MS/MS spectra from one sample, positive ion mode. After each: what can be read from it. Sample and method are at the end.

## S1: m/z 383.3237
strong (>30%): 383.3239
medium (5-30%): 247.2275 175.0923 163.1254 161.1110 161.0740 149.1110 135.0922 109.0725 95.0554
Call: By mass alone: 135.0922 C8H11N2+. No formula scored well. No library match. Eluted at 416 s.

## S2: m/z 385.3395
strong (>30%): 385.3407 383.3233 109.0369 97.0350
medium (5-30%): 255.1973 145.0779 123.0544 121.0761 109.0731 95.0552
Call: By mass alone: 121.0761 C7H9N2+. No formula scored well. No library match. Eluted at 421 s.

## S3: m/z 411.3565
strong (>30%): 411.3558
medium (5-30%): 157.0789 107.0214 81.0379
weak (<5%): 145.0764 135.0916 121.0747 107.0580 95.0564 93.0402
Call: By mass alone: 145.0764 C9H9N2+, 135.0916 C8H11N2+. No formula scored well. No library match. Eluted at 449 s.

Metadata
Organism: Moorena sp.
Instrument: impact HD
Material: cyanobacterial biomass
Setting: American Samoa
Extract: dichloromethane-methanol (2:1)
Latitude and longitude as deposited: 14.28 S, 170.64 W
Data set: Moorena bouillonii extracts
Repository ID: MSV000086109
